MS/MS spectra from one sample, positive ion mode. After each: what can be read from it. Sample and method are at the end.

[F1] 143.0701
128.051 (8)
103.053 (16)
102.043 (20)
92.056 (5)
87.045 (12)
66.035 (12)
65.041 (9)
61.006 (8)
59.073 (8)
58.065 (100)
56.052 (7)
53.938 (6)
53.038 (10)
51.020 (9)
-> By mass alone: 87.045 C4H7O2+, 66.035 C4H4N+. Observed at 2.0 min.

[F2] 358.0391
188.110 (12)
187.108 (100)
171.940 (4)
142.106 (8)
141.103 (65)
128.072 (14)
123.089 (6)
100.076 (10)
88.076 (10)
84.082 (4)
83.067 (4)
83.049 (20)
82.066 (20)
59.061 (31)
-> Candidate ion formulas, none certain: C10H14N3NaO8P+ (score 0.70, explains 77%). If right, neutral C10H14N3O8P, [M+Na]+. Under C10H14N3NaO8P+: assigned ions: 141.103 C7H13N2O+, 128.072 C6H10NO2+, 100.076 C5H10NO+, 88.076 C4H10NO+, 83.049 C5H7O+, 82.066 C5H8N+, 59.061 C2H7N2+. Observed at 1.3 min.

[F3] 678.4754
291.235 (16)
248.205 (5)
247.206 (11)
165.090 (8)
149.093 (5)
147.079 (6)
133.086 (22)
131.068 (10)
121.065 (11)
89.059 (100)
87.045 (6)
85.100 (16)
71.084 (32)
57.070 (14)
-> Tentatively CC(C)CCCCCCc1ccc(OCCOCCOCCOCCOCCOCCOCCOCCOCCOCCO)cc1 or a related isomer (C35H64O11, [M+NH4]+). Observed at 3.4 min.
Assigned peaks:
57.070: C4H9+
71.084: C5H11+
85.100: C6H13+
87.045: C4H7O2+
89.059: C4H9O2+
121.065: C8H9O+
133.086: C6H13O3+
147.079: C10H11O+
165.090: C10H13O2+
247.206: C17H27O+
Candidates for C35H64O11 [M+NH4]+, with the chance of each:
29% CCCCCCCCCc1ccc(OCCOCCOCCOCCOCCOCCOCCOCCOCCOCCO)cc1
14% CCCCCCC(C)(C)c1ccc(OCCOCCOCCOCCOCCOCCOCCOCCOCCOCCO)cc1
6% CC(C)C(C)CC(C)(C)c1ccc(OCCOCCOCCOCCOCCOCCOCCOCCOCCOCCO)cc1
3% CC(C)CCCCCCc1ccc(OCCOCCOCCOCCOCCOCCOCCOCCOCCOCCO)cc1
48% something else

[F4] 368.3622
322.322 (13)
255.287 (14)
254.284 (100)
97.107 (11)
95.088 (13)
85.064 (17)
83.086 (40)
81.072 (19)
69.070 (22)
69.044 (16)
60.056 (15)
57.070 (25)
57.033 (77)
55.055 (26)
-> Losses from the precursor: C2H6O to 322.322. By mass alone: 83.086 C6H11+, 69.070 C5H9+, 69.044 C3H5N2+, 57.070 C4H9+, 57.033 C3H5O+, 55.055 C4H7+. Candidate ion formulas, none certain: C22H46N3O+ (score 0.22, explains 80%). Observed at 4.3 min.

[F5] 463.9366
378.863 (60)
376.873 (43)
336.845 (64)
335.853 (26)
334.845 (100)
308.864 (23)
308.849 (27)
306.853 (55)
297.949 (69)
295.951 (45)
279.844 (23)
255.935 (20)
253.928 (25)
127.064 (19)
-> Not annotated. Observed at 0.9 min.

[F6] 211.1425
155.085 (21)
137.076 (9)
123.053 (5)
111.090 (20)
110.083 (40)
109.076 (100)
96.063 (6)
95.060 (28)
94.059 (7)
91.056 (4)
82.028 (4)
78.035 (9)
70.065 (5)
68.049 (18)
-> C11H19N2O2+; most likely C11H18N2O2 as [M+H]+. No structure assigned. Observed at 1.1 min.
Assigned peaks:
68.049: C4H6N+
70.065: C4H8N+
78.035: C5H4N+
95.060: C5H7N2+
109.076: C6H9N2+

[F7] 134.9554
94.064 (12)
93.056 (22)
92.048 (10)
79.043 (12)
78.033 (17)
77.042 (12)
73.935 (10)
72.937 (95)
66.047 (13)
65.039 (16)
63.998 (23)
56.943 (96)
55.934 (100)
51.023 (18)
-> Probably not a sample metabolite as such: iron adduct ion, FeC2H7OS+. Observed at 0.5 min.

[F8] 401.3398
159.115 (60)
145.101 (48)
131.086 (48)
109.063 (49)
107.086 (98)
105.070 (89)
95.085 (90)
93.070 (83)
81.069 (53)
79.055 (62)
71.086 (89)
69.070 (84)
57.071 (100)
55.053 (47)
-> C27H45O2+; most likely C27H44O2 as [M+H]+. No structure assigned. Class: Steroids and steroid derivatives. Observed at 4.2 min.
Assigned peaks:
55.053: C4H7+
57.071: C4H9+
69.070: C5H9+
71.086: C5H11+
79.055: C6H7+
81.069: C6H9+
93.070: C7H9+
95.085: C7H11+
105.070: C8H9+
107.086: C8H11+
131.086: C10H11+
145.101: C11H13+
159.115: C12H15+
Candidates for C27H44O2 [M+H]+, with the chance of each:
30% 7-Oxocholesterol, CC(C)CCCC(C)C1CCC2C3C(=O)C=C4CC(O)CCC4(C)C3CCC12C
8% 7-Dehydrocholesterol 5,6-oxide, CC(C)CCCC(C)C1CCC2C3=CC4OC45CC(O)CCC5(C)C3CCC21C
6% C=C1CC(O)C(O)CC1=CC=C1CCCC2(C)C1CCC2C(C)CCCC(C)C
6% alfacalcidol, C=C1C(=CC=C2CCCC3(C)C2CCC3C(C)CCCC(C)C)CC(O)CC1O
4% CC(C)CCCC(C)C1CCC2C3CC(=O)C4C(=O)CCCC4(C)C3CCC12C
46% something else

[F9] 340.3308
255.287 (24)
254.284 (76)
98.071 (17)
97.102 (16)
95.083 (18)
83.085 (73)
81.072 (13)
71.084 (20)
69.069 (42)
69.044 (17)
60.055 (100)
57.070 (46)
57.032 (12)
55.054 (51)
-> Candidate ion formulas, none certain: C20H42N3O+ (score 0.88, explains 72%). If right, neutral C20H41N3O, [M+H]+. Under C20H42N3O+: peaks explained: 254.284 C17H36N+, 98.071 C4H8N3+, 97.102 C7H13+, 83.085 C6H11+, 71.084 C5H11+, 69.069 C5H9+, 69.044 C3H5N2+, 57.070 C4H9+, 55.054 C4H7+. Observed at 3.7 min.

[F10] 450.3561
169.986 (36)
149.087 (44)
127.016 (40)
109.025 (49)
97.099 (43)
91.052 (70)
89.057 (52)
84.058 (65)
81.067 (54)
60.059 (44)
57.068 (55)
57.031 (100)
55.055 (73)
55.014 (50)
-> By mass alone: 55.055 C4H7+. Observed at 4.2 min.

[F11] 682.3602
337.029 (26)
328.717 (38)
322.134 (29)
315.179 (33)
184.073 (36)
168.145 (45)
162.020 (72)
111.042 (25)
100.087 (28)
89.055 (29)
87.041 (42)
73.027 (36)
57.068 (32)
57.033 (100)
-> By mass alone: 73.027 C3H5O2+, 57.033 C3H5O+. Observed at 4.2 min.

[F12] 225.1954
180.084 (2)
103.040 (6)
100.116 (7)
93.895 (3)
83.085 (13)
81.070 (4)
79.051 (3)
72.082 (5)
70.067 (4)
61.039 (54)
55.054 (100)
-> [M+H]+ of C13H24N2O, probably Dicyclohexylurea, O=C(NC1CCCCC1)NC1CCCCC1. Observed at 2.5 min.
Assigned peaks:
55.054: C4H7+
83.085: C6H11+
Candidates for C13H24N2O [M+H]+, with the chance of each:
86% Dicyclohexylurea, O=C(NC1CCCCC1)NC1CCCCC1
14% something else

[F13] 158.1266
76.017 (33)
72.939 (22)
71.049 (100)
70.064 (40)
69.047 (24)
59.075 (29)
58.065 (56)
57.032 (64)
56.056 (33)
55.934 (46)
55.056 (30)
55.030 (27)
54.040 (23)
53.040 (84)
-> By mass alone: 70.064 C4H8N+, 58.065 C3H8N+. Possible markers: 70.064 (proline immonium). Observed at 0.6 min.

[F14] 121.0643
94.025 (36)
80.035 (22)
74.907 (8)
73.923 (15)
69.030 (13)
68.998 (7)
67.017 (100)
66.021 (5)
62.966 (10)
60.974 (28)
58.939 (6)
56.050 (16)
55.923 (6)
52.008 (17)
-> Best ion formula, uncertain: C8H9O+. Much of the strong signal is not assigned to this ion. Observed at 1.0 min.

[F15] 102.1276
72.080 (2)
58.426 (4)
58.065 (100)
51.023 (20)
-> C6H16N+; most likely C6H15N as [M+H]+. No structure assigned. Class: Organonitrogen compounds. Observed at 1.8 min.
Assigned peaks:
58.065: C3H8N+ (loss of C3H8)
Candidates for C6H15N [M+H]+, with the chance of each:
38% Triethylamine, CCN(CC)CC
9% 1,3-Dimethylbutylamine, CC(C)CC(C)N
7% hexylamine, CCCCCCN
46% something else

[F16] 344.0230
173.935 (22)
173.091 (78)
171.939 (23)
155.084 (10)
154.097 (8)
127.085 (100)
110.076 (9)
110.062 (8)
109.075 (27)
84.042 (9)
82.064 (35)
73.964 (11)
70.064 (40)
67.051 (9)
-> [M+H]+ of C12H14BrN3O4; best candidate, uncertain: manzacidin A, CC1(COC(=O)c2cc(Br)c[nH]2)CC(C(=O)O)N=CN1. Observed at 1.2 min.
Assigned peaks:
70.064: C4H8N+
82.064: C5H8N+
109.075: C6H9N2+
127.085: C6H11N2O+
154.097: C7H12N3O+
171.939: C5H3BrNO+
173.091: C7H13N2O3+
Candidates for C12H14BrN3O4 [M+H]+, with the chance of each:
59% manzacidin A, CC1(COC(=O)c2cc(Br)c[nH]2)CC(C(=O)O)N=CN1
4% CC1(COC(=O)c2ccc(Br)[nH]2)CC(C(=O)O)N=CN1
37% something else

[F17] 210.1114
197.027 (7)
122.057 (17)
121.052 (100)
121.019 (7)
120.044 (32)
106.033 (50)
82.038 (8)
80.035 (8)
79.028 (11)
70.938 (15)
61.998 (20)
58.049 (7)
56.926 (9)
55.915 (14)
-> C11H16NO3+; most likely C11H15NO3 as [M+H]+. No structure assigned. Observed at 0.3 min.
Assigned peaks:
80.035: CH6NO3+
120.044: C7H6NO+ (loss of C4H10O2)

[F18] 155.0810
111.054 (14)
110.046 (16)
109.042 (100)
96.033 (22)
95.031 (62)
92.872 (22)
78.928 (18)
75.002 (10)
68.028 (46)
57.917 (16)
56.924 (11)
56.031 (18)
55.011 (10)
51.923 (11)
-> Best ion formula, uncertain: C7H11N2O2+. Much of the strong signal is not assigned to this ion. Observed at 0.3 min.

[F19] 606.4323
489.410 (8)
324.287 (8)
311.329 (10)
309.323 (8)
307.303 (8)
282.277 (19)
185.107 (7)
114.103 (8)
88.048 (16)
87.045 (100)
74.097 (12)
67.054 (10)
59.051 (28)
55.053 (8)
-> By mass alone: 87.045 C4H7O2+, 74.097 C4H12N+, 67.054 C5H7+, 59.051 C3H7O+, 55.053 C4H7+. Observed at 4.5 min.

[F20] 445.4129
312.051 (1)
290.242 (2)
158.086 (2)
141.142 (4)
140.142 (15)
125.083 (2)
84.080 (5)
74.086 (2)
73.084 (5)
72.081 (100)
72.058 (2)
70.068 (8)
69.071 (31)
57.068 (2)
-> [M+H]+ of C29H52N2O; best candidate, uncertain: CC(C)=CCNCCCCN(CC=C(C)C)CC1C(C)=CCC2C(C)(C)C(O)CCC12C. Observed at 1.8 min.
Assigned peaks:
69.071: C5H9+
72.081: C4H10N+
84.080: C5H10N+
140.142: C9H18N+
Candidates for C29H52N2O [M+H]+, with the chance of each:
64% CC(C)=CCNCCCCN(CC=C(C)C)CC1C(C)=CCC2C(C)(C)C(O)CCC12C
36% something else

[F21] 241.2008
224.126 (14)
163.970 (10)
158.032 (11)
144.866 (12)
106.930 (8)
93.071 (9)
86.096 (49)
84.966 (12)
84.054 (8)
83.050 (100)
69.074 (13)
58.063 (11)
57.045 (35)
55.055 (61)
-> By mass alone: 86.096 C5H12N+, 57.045 C2H5N2+, 55.055 C4H7+. Possible markers: 86.096 (leucine or isoleucine immonium). Candidate ion formulas, none certain: C12H25N4O+ (score 0.10, explains 44%). Observed at 1.0 min.

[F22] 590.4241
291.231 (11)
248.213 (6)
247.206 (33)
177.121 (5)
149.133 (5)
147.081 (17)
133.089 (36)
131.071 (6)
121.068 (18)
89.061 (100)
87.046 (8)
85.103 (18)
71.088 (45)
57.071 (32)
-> Best ion formula, uncertain: C31H60NO9+. This scan alone may not settle the call. Much of the strong signal is not assigned to this ion. Observed at 3.5 min.

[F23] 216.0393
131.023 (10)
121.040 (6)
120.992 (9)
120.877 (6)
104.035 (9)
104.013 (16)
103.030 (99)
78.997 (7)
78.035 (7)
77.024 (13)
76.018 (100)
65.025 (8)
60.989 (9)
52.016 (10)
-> C10H6N3O3+; most likely C10H5N3O3 as [M+H]+. No structure assigned. Observed at 0.4 min.

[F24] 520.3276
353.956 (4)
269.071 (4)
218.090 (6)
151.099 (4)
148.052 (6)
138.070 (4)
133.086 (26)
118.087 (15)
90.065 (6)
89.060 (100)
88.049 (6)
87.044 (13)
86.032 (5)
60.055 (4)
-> [M+NH4]+ of C22H46O12, probably undecaethylene glycol, OCCOCCOCCOCCOCCOCCOCCOCCOCCOCCOCCO. Observed at 1.1 min.
Assigned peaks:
87.044: C4H7O2+
89.060: C4H9O2+
133.086: C6H13O3+
Candidates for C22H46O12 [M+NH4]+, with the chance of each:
83% undecaethylene glycol, OCCOCCOCCOCCOCCOCCOCCOCCOCCOCCOCCO
17% something else

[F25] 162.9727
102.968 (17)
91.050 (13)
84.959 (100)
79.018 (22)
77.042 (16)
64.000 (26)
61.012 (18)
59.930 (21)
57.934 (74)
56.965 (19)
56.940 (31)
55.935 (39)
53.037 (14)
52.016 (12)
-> Likely inorganic or metal-containing ion. This scan alone may not settle the call. Observed at 0.4 min.

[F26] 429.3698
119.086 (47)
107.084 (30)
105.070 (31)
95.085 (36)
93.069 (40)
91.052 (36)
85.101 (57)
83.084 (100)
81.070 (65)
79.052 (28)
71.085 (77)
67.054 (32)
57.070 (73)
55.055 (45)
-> Best ion formula, uncertain: C29H49O2+. Observed at 4.5 min.
Assigned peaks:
55.055: C4H7+
57.070: C4H9+
67.054: C5H7+
71.085: C5H11+
81.070: C6H9+
83.084: C6H11+
85.101: C6H13+
93.069: C7H9+
95.085: C7H11+
105.070: C8H9+
119.086: C9H11+

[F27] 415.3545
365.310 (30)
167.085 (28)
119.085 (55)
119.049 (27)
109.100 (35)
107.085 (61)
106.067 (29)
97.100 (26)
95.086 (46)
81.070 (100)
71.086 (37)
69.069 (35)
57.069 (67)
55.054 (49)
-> By mass alone: 107.085 C8H11+, 97.100 C7H13+, 95.086 C7H11+, 81.070 C6H9+, 71.086 C5H11+, 69.069 C5H9+, 57.069 C4H9+, 55.054 C4H7+. Observed at 4.4 min.

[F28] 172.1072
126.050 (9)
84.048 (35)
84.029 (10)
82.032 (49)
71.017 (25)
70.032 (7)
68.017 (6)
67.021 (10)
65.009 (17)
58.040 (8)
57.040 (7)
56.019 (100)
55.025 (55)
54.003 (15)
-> Best ion formula, uncertain: C7H14N3O2+. This scan alone may not settle the call. Much of the strong signal is not assigned to this ion. Observed at 0.4 min.

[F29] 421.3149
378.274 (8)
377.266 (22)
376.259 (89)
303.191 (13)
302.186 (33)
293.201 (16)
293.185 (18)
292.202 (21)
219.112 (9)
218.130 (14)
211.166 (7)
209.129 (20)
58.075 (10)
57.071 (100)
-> Losses from the precursor: C2H7N to 376.259. By mass alone: 57.071 C4H9+. Candidate ion formulas, none certain: C23H41N4O3+ (score 0.14, explains 91%). Observed at 2.7 min.

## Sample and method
Species named by the depositors: Marine sponges, algae and tunicates
Study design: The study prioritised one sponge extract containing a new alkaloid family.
Extract: n-BuOH partition of EtOH extract
Method: UPLC-QTOF MS/MS, Agilent 6545
Material: marine sponge n-BuOH extract
Study: Marine Specimens Lab
